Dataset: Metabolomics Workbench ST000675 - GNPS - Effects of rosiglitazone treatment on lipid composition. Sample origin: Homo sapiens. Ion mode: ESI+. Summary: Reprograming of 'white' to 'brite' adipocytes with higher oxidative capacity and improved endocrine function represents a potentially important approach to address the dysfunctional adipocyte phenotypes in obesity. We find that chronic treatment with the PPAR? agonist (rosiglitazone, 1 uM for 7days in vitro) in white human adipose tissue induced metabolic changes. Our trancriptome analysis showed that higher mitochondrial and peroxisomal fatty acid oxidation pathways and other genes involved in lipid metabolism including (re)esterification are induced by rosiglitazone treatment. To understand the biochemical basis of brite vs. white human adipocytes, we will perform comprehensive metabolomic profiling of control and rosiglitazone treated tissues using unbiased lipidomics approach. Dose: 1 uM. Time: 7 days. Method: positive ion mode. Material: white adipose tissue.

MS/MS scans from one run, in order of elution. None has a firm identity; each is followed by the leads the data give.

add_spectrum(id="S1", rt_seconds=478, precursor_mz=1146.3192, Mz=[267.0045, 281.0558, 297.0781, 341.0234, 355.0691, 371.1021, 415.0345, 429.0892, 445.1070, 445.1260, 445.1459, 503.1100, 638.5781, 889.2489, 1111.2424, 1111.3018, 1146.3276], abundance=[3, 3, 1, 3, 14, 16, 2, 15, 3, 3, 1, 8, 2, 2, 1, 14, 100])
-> Likely siloxane background ion. Confidence 0.95.

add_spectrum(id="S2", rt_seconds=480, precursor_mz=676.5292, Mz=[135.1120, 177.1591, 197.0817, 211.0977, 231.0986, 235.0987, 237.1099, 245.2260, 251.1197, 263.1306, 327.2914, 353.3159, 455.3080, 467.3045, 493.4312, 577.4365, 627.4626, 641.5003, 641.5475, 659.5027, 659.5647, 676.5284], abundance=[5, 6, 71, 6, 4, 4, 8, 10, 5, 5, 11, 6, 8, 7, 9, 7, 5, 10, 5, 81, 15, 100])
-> Neutral losses: NH3 to 659.5027. By mass alone: 135.1120 C5H15N2O2+.

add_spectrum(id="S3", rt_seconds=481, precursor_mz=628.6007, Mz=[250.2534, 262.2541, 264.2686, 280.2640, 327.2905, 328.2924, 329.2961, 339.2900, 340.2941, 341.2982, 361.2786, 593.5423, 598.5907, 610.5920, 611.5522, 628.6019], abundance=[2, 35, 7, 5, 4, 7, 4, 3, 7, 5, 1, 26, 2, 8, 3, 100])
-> A weak lead: Cer 42:3;O2, C42H79NO3, [M+H-H2O]+. Confidence 0.60.
Annotated peaks: 250.2534 = C17H32N+; 262.2541 = C18H32N+; 264.2686 = C18H34N+; 280.2640 = C18H34NO+; 327.2905 = C23H37N+•; 598.5907 = C41H76NO+ (CH2O lost); 610.5920 = C42H76NO+ (H2O lost); 628.6019 = C42H78NO2+ (precursor)

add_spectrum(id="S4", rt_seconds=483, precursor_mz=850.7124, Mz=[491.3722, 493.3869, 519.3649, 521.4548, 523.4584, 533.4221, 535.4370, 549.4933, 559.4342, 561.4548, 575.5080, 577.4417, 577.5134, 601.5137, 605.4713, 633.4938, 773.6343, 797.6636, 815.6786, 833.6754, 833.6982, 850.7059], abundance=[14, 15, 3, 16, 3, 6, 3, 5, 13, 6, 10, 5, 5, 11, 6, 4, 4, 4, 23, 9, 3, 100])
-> Tentative composition C51H96NO8+. A better scan would help confirm this. Confidence 0.76.
Annotated peaks: 491.3722 = C30H51O5+; 493.3869 = C30H53O5+; 521.4548 = C33H61O4+; 533.4221 = C33H57O5+; 535.4370 = C33H59O5+; 561.4548 = C35H61O5+; 633.4938 = C38H67NO6+•; 773.6343 = C48H85O7+ (C3H11NO lost); 797.6636 = C51H89O6+ (2 H2O + NH3 lost); 815.6786 = C51H91O7+ (H2O + NH3 lost); 850.7059 = C51H96NO8+ (precursor)

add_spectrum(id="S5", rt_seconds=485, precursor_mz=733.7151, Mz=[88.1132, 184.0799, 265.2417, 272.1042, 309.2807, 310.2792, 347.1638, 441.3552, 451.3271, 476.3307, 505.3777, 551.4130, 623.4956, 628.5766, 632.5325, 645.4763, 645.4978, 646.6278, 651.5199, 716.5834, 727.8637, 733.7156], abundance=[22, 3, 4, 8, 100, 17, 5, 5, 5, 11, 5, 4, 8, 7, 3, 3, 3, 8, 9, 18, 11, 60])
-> By mass alone: 88.1132 C5H14N+. Ranked ion formulas (unconfirmed): C47H93N2O3+ (score 0.13, explains 35%).

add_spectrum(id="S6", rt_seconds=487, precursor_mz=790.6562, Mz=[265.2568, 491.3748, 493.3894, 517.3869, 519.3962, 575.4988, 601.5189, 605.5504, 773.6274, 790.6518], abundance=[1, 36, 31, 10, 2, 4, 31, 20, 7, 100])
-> Tentative composition C48H88NO7+.
Annotated peaks: 491.3748 = C30H51O5+; 493.3894 = C30H53O5+; 517.3869 = C32H53O5+; 601.5189 = C39H69O4+; 605.5504 = C39H73O4+; 773.6274 = C48H85O7+ (NH3 lost); 790.6518 = C48H88NO7+ (precursor)

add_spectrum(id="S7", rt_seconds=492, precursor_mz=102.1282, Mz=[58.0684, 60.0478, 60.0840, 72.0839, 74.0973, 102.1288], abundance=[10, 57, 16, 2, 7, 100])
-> Ion C6H16N+, likely [M+H]+ of C6H15N; structure open.

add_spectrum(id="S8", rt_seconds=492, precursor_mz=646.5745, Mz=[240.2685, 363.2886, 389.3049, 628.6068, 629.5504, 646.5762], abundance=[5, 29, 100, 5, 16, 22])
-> Tentative composition C41H76NO4+.
Annotated peaks: 240.2685 = C16H34N+; 363.2886 = C23H39O3+; 389.3049 = C25H41O3+; 629.5504 = C41H73O4+ (NH3 lost); 646.5762 = C41H76NO4+ (precursor)

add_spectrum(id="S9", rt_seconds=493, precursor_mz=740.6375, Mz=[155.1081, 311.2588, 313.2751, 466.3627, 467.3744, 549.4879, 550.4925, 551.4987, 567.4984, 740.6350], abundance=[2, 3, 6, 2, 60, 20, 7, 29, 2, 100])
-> Tentative composition C44H86NO7+.
Annotated peaks: 311.2588 = C19H35O3+; 313.2751 = C19H37O3+; 467.3744 = C28H51O5+; 549.4879 = C35H65O4+; 740.6350 = C44H86NO7+ (precursor)

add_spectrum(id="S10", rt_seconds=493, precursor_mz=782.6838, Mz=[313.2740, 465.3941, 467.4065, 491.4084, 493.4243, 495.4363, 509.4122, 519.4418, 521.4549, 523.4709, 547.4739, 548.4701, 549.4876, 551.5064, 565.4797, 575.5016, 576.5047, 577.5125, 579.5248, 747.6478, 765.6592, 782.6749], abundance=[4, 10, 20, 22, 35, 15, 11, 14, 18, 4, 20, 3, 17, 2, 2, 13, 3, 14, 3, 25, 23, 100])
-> Neutral losses: NH3 to 765.6592, H2O + NH3 to 747.6478.

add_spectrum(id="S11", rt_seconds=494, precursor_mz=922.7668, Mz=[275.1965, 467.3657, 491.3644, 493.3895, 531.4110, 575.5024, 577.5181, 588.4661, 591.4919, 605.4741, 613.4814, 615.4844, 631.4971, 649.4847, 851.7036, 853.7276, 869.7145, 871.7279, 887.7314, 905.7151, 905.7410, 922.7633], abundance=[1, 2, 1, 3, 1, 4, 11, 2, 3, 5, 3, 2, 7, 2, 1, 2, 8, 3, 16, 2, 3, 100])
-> Tentative composition C55H104NO9+. A better scan would help confirm this. Confidence 0.76.
Annotated peaks: 467.3657 = C35H47+; 491.3644 = C37H47+; 493.3895 = C30H53O5+; 575.5024 = C37H67O4+; 577.5181 = C37H69O4+; 605.4741 = C37H65O6+; 615.4844 = C35H67O8+; 871.7279 = C54H97NO7+•; 887.7314 = C55H99O8+ (H2O + NH3 lost); 905.7410 = C55H101O9+ (NH3 lost); 922.7633 = C55H104NO9+ (precursor)

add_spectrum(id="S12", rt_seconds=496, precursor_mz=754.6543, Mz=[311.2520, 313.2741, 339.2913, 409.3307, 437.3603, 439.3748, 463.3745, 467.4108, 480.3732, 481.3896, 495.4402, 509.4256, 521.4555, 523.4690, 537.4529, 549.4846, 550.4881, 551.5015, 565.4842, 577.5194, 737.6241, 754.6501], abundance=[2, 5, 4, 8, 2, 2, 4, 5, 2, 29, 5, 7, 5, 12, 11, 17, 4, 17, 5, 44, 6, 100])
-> Tentative composition C45H88NO7+.
Annotated peaks: 313.2741 = C19H37O3+; 339.2913 = C21H39O3+; 409.3307 = C25H45O4+; 437.3603 = C27H49O4+; 467.4108 = C29H55O4+; 481.3896 = C29H53O5+; 495.4402 = C31H59O4+; 521.4555 = C33H61O4+; 523.4690 = C33H63O4+; 537.4529 = C33H61O5+; 549.4846 = C35H65O4+; 551.5015 = C35H67O4+; 565.4842 = C35H65O5+; 577.5194 = C37H69O4+; 737.6241 = C45H85O7+ (NH3 lost); 754.6501 = C45H88NO7+ (precursor)

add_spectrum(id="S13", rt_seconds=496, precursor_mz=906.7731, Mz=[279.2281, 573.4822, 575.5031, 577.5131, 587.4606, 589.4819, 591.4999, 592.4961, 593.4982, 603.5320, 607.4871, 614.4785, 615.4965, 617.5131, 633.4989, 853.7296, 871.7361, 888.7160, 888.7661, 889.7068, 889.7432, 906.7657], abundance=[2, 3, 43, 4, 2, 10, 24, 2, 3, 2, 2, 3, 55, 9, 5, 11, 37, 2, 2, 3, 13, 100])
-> Neutral losses: H2O + NH3 to 871.7361. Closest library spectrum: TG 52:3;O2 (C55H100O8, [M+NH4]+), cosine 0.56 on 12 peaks; too weak to name it. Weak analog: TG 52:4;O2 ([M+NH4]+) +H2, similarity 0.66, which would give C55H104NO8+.

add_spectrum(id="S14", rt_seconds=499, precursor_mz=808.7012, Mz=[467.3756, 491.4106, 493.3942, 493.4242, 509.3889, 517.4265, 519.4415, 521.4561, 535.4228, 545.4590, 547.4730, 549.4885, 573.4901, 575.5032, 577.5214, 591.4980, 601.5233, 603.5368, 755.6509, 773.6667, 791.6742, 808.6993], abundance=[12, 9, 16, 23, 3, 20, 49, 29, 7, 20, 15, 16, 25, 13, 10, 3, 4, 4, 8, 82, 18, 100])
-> Tentative composition C49H94NO7+.
Annotated peaks: 467.3756 = C28H51O5+; 491.4106 = C31H55O4+; 493.4242 = C31H57O4+; 519.4415 = C33H59O4+; 521.4561 = C33H61O4+; 547.4730 = C35H63O4+; 549.4885 = C35H65O4+; 575.5032 = C37H67O4+; 577.5214 = C37H69O4+; 603.5368 = C39H71O4+; 755.6509 = C49H87O5+ (2 H2O + NH3 lost); 773.6667 = C49H89O6+ (H2O + NH3 lost); 791.6742 = C49H91O7+ (NH3 lost); 808.6993 = C49H94NO7+ (precursor)

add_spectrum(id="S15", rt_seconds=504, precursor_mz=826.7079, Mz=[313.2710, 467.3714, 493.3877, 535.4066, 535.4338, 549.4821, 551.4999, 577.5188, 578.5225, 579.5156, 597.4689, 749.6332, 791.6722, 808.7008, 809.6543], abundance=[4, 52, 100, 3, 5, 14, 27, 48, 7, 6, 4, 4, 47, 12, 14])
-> Tentative composition C49H96NO8+. A better scan would help confirm this. Confidence 0.69.
Annotated peaks: 467.3714 = C28H51O5+; 551.4999 = C35H67O4+; 577.5188 = C37H69O4+; 749.6332 = C46H85O7+ (C3H11NO lost); 791.6722 = C49H91O7+ (H2O + NH3 lost); 808.7008 = C49H94NO7+ (H2O lost)

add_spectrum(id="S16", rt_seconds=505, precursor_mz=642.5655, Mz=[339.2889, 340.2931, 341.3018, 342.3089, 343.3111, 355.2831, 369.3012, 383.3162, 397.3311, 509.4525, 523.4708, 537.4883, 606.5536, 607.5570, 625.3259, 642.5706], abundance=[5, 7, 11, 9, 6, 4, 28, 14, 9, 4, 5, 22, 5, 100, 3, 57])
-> Tentative composition C38H76NO6+. Confidence 0.87.
Annotated peaks: 339.2889 = C21H39O3+; 355.2831 = C21H39O4+; 369.3012 = C22H41O4+; 383.3162 = C23H43O4+; 397.3311 = C24H45O4+; 523.4708 = C33H63O4+; 537.4883 = C34H65O4+; 642.5706 = C38H76NO6+ (precursor)

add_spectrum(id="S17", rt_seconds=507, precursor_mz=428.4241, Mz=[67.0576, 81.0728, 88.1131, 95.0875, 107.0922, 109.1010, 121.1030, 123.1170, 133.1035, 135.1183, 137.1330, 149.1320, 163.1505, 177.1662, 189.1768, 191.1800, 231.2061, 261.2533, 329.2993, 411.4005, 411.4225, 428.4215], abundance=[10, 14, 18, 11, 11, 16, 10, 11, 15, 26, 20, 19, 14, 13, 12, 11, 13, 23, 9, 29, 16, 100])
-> Tentative composition C30H54N+.

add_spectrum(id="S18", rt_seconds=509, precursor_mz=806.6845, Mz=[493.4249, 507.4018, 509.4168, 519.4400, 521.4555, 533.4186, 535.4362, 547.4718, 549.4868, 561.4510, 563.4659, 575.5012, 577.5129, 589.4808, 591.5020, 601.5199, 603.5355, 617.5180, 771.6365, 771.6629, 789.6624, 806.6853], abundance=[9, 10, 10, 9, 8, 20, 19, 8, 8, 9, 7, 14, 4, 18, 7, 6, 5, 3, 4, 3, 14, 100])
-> Tentative composition C49H92NO7+.
Annotated peaks: 493.4249 = C31H57O4+; 507.4018 = C31H55O5+; 509.4168 = C31H57O5+; 519.4400 = C33H59O4+; 521.4555 = C33H61O4+; 533.4186 = C33H57O5+; 535.4362 = C33H59O5+; 547.4718 = C35H63O4+; 549.4868 = C35H65O4+; 561.4510 = C35H61O5+; 563.4659 = C35H63O5+; 575.5012 = C37H67O4+; 589.4808 = C37H65O5+; 591.5020 = C37H67O5+; 601.5199 = C39H69O4+; 603.5355 = C39H71O4+; 617.5180 = C39H69O5+; 789.6624 = C49H89O7+ (NH3 lost); 806.6853 = C49H92NO7+ (precursor)

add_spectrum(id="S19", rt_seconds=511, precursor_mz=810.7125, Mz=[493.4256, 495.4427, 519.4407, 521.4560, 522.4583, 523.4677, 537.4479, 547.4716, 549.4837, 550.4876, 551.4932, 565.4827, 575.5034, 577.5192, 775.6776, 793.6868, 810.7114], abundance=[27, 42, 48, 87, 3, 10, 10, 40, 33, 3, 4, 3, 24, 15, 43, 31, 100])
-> Tentative composition C49H96NO7+.
Annotated peaks: 493.4256 = C31H57O4+; 495.4427 = C31H59O4+; 521.4560 = C33H61O4+; 537.4479 = C33H61O5+; 549.4837 = C35H65O4+; 577.5192 = C37H69O4+; 775.6776 = C49H91O6+ (H2O + NH3 lost); 793.6868 = C49H93O7+ (NH3 lost); 810.7114 = C49H96NO7+ (precursor)

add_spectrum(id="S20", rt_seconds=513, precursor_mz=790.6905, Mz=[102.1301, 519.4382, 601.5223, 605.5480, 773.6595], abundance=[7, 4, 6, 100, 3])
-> Tentative composition C49H92NO6+.
Annotated peaks: 601.5223 = C39H69O4+; 605.5480 = C39H73O4+

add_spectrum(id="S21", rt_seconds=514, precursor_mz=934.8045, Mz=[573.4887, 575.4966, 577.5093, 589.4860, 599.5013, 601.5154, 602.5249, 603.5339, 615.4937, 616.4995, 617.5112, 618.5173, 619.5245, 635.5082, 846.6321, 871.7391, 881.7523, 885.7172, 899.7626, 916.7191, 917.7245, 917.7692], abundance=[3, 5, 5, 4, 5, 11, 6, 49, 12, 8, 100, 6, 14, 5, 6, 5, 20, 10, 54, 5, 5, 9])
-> Tentative composition C57H108NO8+.
Annotated peaks: 601.5154 = C39H69O4+; 603.5339 = C39H71O4+; 617.5112 = C39H69O5+; 871.7391 = C55H99O7+ (C2H9NO lost)

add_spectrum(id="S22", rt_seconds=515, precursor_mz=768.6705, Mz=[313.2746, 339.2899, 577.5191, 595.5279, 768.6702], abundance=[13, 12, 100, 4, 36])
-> Tentative composition C46H90NO7+.
Annotated peaks: 313.2746 = C19H37O3+; 339.2899 = C21H39O3+; 577.5191 = C37H69O4+; 595.5279 = C37H71O5+; 768.6702 = C46H90NO7+ (precursor)
